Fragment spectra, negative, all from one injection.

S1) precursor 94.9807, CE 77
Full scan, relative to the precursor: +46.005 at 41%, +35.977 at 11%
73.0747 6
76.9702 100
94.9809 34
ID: Composition CH3O3S-; not identified further. This scan alone may not settle the call. Retention 16.4 min.
Chance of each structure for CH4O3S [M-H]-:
Methanesulfonic acid, CS(=O)(=O)O, p=26%
C=S(=O)(O)O, p=4%
other, p=70%

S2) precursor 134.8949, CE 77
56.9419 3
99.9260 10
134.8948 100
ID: Reads as inorganic or metal-containing ion. This scan alone may not settle the call. The spectrum may be mixed. Retention 16.4 min.

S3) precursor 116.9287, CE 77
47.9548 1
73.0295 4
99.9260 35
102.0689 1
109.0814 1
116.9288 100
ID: Reads as inorganic or metal-containing ion. Retention 16.4 min.

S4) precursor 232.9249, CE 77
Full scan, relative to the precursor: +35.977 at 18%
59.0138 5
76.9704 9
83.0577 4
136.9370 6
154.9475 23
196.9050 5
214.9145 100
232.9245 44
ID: Reads as inorganic or metal-containing ion. Retention 16.4 min.

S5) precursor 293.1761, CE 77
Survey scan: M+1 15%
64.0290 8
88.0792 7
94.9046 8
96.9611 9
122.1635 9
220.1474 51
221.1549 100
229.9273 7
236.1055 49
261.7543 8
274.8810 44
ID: Composition C17H25O4-; not identified further. This scan alone may not settle the call. Retention 16.4 min.
Chance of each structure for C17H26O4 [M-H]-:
Embelin, CCCCCCCC=CCCc1c(O)c(O)cc(O)c1O, p=37%
other, p=63%

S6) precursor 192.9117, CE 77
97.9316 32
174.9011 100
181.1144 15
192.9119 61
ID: Reads as inorganic or metal-containing ion. This scan alone may not settle the call. Retention 16.4 min.

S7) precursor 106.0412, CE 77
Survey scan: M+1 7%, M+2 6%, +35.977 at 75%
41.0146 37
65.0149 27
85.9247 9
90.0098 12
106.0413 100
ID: Likely formula C5H5N3 ([M-H]-, ion C5H4N3-). Retention 16.4 min.

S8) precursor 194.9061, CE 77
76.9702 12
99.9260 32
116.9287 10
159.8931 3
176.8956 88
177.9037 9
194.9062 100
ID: Reads as inorganic or metal-containing ion. Retention 16.4 min.

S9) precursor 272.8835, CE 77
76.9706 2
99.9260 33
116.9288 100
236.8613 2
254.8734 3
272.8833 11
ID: Reads as inorganic or metal-containing ion. This scan alone may not settle the call. Retention 16.4 min.

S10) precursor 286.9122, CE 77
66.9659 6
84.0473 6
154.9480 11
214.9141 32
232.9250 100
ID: Reads as inorganic or metal-containing ion. This scan alone may not settle the call. Retention 16.4 min.

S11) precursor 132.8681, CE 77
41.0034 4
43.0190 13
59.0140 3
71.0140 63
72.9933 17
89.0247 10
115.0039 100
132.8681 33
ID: Unassigned. The spectrum may be mixed. Retention 16.4 min.

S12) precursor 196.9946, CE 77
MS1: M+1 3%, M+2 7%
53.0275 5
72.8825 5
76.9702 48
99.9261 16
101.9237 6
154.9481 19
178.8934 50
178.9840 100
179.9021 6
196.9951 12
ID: Reads as inorganic or metal-containing ion. Retention 16.5 min.

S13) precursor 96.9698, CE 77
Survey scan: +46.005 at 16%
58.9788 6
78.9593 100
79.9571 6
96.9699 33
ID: Tentative composition CH2ClO3-. This scan alone may not settle the call. Retention 16.5 min.
Chance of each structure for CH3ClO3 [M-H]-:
chloromethanetriol, OC(O)(O)Cl, p=30%
other, p=70%

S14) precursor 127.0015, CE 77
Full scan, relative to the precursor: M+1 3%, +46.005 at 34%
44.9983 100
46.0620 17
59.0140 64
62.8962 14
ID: Probably not a sample metabolite as such: salt cluster ion, C3H4O4Na-. This scan alone may not settle the call. Retention 16.5 min.

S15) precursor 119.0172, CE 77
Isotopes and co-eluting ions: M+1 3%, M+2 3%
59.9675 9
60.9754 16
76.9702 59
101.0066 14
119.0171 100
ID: Tentative composition C4H7O2S-. Likely class: Sulfonyls. Retention 16.5 min.

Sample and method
Mass spectrometer: Thermo Orbitrap Exploris 240
Run type: pooled QC
This injection: material: Bacterial cells
Study: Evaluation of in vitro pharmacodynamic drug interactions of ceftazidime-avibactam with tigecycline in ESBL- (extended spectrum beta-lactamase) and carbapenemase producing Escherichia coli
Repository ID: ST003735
